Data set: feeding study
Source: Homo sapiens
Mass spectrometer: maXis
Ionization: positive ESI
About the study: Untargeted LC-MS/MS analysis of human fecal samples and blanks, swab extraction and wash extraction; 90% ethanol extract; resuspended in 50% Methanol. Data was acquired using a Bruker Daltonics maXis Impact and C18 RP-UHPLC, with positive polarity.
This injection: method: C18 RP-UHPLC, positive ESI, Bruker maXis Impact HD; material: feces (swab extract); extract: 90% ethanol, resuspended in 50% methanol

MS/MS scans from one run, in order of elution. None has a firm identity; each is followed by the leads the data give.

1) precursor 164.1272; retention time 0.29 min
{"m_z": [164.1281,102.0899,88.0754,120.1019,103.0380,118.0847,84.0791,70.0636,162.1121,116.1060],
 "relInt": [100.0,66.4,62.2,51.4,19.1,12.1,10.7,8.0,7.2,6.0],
 "label": ["C7H18NO3+ precursor","C5H12NO+ (loss of C2H6O2)","C4H10NO+ (loss of C3H8O2)","C5H14NO2+ (loss of C2H4O)","","C5H12NO2+ (loss of C2H6O)","C5H10N+ (loss of C2H8O3)","C4H8N+ (loss of C3H10O3)","","C6H14NO+ (loss of CH4O2)"]}
Result: [M]+ of C7H18NO3; best candidate, uncertain: tris(2-hydroxyethyl)-methylazanium, C[N+](CCO)(CCO)CCO. (p = 0.68).
Candidates for C7H18NO3 [M]+, with the chance of each: tris(2-hydroxyethyl)-methylazanium, C[N+](CCO)(CCO)CCO 0.68; not listed 0.32

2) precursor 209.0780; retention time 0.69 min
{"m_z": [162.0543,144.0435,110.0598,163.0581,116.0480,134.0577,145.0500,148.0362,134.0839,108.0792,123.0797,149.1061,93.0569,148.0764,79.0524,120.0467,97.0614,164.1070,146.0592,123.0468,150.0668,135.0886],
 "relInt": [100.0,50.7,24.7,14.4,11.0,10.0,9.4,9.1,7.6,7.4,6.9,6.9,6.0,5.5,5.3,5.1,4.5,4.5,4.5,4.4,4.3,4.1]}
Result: Formula: undetermined. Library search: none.

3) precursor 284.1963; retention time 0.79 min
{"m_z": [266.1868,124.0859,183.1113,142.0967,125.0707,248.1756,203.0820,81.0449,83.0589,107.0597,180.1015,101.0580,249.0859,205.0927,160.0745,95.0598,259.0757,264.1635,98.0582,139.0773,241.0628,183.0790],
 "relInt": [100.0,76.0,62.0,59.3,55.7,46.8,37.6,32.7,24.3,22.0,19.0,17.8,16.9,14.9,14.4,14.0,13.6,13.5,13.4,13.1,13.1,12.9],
 "label": ["C14H24N3O2+ (loss of H2O)","C6H10N3+ (loss of C8H16O3)","C9H15N2O2+ (loss of C5H11NO)","C6H12N3O+ (loss of C8H14O2)","C6H9N2O+ (loss of C8H17NO2)","C14H22N3O+ (loss of 2 H2O)","","C4H5N2+","C4H7N2+","C6H7N2+ (loss of C8H19NO3)","C10H14NO2+ (loss of C4H12N2O)","","","","","C5H7N2+ (loss of C9H19NO3)","","","","","",""]}
Result: Ion formula probably C14H26N3O3+. (p = 0.52).
Candidates for C14H25N3O3 [M+H]+, with the chance of each: CCC(O)CCCCC(=O)NC(CO)Cc1cnc[nH]1 (in silico) 0.12; not listed 0.88

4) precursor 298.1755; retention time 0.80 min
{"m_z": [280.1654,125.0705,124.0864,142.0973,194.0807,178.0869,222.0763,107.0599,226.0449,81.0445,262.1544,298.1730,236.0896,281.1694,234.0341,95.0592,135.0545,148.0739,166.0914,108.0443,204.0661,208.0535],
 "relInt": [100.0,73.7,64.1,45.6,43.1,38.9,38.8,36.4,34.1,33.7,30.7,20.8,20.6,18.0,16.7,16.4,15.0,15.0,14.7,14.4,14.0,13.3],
 "label": ["C14H22N3O3+ (loss of H2O)","C6H9N2O+ (loss of C8H15NO3)","C6H10N3+ (loss of C8H14O4)","C6H12N3O+ (loss of C8H12O3)","C10H12NO3+ (loss of C4H12N2O)","C10H12NO2+ (loss of C4H12N2O2)","","C6H7N2+ (loss of C8H17NO4)","","C4H5N2+","C14H20N3O2+ (loss of 2 H2O)","","","","","C5H7N2+","C7H7N2O+ (loss of C7H17NO3)","","","C6H6NO+ (loss of C8H18N2O3)","",""]}
Result: Ion C14H24N3O4+, likely [M+H]+ of C14H23N3O4; structure open. (p = 0.75).
Candidates for C14H23N3O4 [M+H]+, with the chance of each: O=C(O)CCCCCCC(=O)NC(CO)Cc1cnc[nH]1 (in silico) 0.21; not listed 0.79

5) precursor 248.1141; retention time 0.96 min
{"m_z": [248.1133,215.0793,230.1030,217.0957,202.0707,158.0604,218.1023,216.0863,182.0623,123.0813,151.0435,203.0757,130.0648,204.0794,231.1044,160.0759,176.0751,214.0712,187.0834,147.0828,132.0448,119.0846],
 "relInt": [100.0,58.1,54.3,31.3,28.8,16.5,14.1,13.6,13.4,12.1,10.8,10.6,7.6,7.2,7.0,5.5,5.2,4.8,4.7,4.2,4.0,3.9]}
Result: Precursor loses H2O to 230.1030, CH2O to 218.1023, CH4O to 216.0863, C2H6O to 202.0707. Formula: undetermined. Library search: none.

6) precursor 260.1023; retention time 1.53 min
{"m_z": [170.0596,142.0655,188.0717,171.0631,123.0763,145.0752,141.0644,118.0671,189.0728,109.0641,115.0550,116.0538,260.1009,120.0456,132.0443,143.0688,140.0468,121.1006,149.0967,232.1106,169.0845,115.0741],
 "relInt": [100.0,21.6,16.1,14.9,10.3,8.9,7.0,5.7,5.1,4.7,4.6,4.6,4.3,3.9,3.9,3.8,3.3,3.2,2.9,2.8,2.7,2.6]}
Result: Tentative formulas, best first: C13H14N3O3+ 0.75. The first would be C13H13N3O3 as [M+H]+. If C13H14N3O3+: peaks explained: 188.0717 C11H10NO2+, 170.0596 C11H8NO+, 145.0752 C9H9N2+, 142.0655 C10H8N+, 141.0644 C6H9N2O2+, 115.0550 C9H7+, 109.0641 C7H9O+. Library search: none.

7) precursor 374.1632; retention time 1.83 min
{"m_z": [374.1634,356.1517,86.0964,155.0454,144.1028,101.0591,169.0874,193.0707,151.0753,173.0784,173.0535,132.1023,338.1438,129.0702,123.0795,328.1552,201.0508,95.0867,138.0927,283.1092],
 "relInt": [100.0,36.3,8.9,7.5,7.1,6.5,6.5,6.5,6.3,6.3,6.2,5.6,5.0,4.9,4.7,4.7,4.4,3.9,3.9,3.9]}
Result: Precursor loses H2O to 356.1517, 2 H2O to 338.1438, CH2O2 to 328.1552. Fragments with one fitting formula: 138.0927 C8H12NO+, 129.0702 C10H9+, 95.0867 C7H11+, 86.0964 C5H12N+. Often a marker: 86.0964 (leucine or isoleucine immonium); isomers are possible. Formula: undetermined. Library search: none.

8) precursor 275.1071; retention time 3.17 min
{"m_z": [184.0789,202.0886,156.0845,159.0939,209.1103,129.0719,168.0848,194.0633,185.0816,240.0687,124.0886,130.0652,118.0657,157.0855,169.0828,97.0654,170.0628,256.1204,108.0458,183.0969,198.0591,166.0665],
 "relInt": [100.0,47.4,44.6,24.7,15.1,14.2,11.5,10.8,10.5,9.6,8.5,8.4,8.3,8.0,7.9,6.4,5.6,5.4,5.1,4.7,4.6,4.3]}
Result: Fragments with one fitting formula: 118.0657 C8H8N+. Tentative formulas, best first: C11H19N2O4S+ 0.14. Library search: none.

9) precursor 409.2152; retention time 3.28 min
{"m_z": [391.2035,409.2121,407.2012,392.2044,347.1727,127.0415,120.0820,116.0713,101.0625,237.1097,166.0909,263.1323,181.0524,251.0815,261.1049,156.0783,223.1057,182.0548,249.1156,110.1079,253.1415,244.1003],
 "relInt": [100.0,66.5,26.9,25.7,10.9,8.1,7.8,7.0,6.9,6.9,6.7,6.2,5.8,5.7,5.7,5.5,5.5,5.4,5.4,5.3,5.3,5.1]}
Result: Precursor loses H2O to 391.2035. Fragments with one fitting formula: 116.0713 C5H10NO2+. Formula: undetermined. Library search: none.

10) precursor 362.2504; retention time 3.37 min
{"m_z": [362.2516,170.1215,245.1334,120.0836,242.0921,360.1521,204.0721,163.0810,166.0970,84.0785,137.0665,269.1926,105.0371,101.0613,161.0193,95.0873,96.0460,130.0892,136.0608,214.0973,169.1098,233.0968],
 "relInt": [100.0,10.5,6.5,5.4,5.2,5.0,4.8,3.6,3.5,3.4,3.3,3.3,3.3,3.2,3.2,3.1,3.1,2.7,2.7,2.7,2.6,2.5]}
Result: Fragments with one fitting formula: 101.0613 C5H9O2+, 96.0460 C5H6NO+. Formula: undetermined. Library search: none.

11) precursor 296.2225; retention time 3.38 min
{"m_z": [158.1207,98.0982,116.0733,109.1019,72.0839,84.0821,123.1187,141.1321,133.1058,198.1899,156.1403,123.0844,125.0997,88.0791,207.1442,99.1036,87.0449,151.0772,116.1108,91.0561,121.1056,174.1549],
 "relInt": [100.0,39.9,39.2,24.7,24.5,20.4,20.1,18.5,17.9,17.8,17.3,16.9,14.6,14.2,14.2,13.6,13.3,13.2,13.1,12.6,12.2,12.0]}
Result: Fragments with one fitting formula: 109.1019 C8H13+, 87.0449 C4H7O2+, 84.0821 C5H10N+. Often a marker: 84.0821 (lysine or pipecolate immonium); isomers are possible. Formula: undetermined. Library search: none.

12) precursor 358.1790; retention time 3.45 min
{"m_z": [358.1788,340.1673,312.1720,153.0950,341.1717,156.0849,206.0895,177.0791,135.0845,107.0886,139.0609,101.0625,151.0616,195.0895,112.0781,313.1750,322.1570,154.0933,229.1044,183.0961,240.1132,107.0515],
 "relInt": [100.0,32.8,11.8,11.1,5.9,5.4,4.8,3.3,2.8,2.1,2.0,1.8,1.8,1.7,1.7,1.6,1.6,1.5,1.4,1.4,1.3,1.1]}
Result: Precursor loses H2O to 340.1673, CH2O2 to 312.1720. Formula: undetermined. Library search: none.

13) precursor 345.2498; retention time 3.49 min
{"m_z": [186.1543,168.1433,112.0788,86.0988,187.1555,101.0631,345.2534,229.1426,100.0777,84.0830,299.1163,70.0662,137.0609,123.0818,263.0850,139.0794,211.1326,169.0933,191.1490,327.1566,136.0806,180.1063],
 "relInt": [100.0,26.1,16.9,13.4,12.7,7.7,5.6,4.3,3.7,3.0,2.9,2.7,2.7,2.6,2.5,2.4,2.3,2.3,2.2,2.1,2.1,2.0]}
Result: Ion formula probably C16H33N4O4+. This spectrum alone may not be enough to confirm it. Some main peaks are unassigned, so the spectrum may be mixed.

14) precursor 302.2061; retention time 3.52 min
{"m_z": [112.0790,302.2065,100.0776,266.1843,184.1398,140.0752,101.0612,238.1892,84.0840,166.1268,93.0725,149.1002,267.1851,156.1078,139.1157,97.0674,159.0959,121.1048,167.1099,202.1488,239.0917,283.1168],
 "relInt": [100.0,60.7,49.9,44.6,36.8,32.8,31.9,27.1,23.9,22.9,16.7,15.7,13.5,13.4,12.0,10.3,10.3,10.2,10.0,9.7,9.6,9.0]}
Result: Ion formula probably C14H28N3O4+. A better scan would help confirm this. Some main peaks are unassigned, so the spectrum may be mixed.

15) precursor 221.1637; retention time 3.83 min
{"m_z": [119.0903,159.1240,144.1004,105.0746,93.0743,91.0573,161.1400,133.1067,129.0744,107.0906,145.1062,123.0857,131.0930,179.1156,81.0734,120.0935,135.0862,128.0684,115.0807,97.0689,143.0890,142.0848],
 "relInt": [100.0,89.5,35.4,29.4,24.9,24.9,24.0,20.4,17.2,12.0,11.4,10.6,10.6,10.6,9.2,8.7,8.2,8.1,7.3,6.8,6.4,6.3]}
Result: Precursor loses C3H6 to 179.1156. Formula: undetermined. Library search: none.

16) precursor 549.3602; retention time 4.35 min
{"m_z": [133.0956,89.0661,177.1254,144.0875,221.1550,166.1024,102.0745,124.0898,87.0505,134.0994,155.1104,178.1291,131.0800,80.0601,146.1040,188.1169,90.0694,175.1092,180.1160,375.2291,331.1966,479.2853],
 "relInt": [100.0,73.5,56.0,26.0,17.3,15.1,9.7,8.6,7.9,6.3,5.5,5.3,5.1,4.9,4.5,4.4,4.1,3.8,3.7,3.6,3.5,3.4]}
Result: Fragments with one fitting formula: 133.0956 C5H13N2O2+, 131.0800 C5H11N2O2+. Formula: undetermined. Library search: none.

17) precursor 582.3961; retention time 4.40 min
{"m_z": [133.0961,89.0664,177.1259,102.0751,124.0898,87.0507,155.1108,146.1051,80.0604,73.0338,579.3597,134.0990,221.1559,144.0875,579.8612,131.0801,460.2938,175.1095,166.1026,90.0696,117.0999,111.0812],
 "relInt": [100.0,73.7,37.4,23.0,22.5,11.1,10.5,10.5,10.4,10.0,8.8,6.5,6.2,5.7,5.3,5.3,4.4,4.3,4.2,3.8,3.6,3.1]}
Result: Fragments with one fitting formula: 133.0961 C5H13N2O2+, 131.0801 C5H11N2O2+. Formula: undetermined. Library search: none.

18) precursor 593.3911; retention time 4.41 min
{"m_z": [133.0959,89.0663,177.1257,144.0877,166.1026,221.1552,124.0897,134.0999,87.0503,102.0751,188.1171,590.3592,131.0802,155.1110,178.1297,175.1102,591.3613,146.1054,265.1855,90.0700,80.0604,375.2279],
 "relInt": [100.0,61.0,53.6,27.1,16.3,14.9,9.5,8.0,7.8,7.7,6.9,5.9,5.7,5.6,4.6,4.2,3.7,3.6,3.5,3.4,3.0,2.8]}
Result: Fragments with one fitting formula: 133.0959 C5H13N2O2+, 131.0802 C5H11N2O2+. Formula: undetermined. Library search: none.

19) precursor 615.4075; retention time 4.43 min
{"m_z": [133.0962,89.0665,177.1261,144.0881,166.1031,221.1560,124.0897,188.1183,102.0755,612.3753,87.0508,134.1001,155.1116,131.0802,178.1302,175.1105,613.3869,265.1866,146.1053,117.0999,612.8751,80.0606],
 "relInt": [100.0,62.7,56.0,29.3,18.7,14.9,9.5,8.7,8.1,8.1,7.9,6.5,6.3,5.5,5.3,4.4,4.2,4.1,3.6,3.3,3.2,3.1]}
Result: Fragments with one fitting formula: 133.0962 C5H13N2O2+, 131.0802 C5H11N2O2+. Formula: undetermined. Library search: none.

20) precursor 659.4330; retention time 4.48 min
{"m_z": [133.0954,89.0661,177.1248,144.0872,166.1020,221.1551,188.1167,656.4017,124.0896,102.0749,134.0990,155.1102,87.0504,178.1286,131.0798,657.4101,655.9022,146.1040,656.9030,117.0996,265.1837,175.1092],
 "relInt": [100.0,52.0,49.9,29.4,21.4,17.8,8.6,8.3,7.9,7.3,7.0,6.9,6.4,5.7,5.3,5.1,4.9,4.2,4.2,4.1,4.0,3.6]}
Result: Fragments with one fitting formula: 133.0954 C5H13N2O2+, 131.0798 C5H11N2O2+. Formula: undetermined. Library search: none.

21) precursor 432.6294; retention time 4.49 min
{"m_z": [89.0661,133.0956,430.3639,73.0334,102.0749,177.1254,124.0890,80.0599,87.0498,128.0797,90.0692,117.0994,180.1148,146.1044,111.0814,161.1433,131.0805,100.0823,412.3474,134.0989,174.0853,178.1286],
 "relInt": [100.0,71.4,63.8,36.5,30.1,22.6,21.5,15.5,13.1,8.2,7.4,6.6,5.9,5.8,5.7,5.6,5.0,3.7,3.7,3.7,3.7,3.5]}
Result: Fragments with one fitting formula: 133.0956 C5H13N2O2+, 131.0805 C5H11N2O2+. Formula: undetermined. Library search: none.

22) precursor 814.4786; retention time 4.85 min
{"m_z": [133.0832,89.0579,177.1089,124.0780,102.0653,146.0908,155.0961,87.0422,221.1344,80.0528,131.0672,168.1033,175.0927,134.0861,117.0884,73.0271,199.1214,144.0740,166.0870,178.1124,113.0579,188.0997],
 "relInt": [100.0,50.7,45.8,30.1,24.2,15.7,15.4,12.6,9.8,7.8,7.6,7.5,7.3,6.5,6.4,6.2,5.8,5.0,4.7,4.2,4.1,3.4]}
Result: Fragments with one fitting formula: 146.0908 C5H12N3O2+, 73.0271 C3H5O2+. Formula: undetermined. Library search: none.
